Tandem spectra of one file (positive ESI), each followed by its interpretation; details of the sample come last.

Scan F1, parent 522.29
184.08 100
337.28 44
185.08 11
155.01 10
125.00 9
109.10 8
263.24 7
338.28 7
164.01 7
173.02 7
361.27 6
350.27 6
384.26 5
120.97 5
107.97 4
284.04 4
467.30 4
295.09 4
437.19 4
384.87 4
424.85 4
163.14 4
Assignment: Tentatively the lipid LPS 18:2 (C24H44NO9P, [M+H]+). A better scan would help confirm this. tR 6.0 min.

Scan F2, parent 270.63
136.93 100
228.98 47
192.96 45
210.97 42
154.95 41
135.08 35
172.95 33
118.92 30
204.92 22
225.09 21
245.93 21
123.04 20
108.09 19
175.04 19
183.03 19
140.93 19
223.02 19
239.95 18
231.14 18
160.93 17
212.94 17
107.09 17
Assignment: Likely inorganic or metal-containing ion. tR 6.0 min.

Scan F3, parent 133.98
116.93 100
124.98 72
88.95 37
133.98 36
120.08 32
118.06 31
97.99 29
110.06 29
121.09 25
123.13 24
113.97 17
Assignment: Likely inorganic or metal-containing ion. A better scan would help confirm this. tR 6.1 min.

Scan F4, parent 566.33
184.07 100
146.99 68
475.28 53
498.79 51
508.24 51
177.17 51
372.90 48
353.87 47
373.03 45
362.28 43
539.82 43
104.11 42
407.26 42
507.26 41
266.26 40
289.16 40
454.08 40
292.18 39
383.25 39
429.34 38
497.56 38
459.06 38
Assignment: The ion is C28H50NNaO7P+. A better scan would help confirm this. tR 6.1 min.

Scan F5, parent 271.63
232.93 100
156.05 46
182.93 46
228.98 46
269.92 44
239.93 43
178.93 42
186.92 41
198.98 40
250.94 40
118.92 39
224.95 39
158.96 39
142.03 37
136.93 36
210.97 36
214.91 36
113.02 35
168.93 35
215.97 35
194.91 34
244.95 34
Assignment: Likely inorganic or metal-containing ion. tR 6.1 min.

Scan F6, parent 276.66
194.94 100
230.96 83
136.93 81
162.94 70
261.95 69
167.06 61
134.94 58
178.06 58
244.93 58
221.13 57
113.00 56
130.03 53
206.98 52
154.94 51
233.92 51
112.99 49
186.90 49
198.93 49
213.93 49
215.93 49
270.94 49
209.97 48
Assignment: Likely inorganic or metal-containing ion. tR 6.2 min.

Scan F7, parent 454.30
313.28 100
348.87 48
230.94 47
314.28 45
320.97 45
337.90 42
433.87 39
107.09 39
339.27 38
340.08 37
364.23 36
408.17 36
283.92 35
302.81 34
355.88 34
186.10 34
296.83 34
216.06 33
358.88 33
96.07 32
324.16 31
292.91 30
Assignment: Tentative composition C21H45NO7P+. A better scan would help confirm this. tR 6.2 min.

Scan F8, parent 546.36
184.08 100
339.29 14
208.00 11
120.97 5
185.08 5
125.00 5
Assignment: Tentative composition C28H53NO7P+. tR 6.2 min.

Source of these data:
Source: Homo sapiens
MS platform: maXis
Preparation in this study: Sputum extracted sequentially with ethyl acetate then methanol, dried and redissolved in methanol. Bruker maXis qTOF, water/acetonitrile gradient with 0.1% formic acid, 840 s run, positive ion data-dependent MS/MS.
Sample metadata: clinical group: cystic fibrosis; material: sputum; extract: ethyl acetate then methanol; method: Bruker maXis qTOF, positive mode, LC-MS/MS
Dataset: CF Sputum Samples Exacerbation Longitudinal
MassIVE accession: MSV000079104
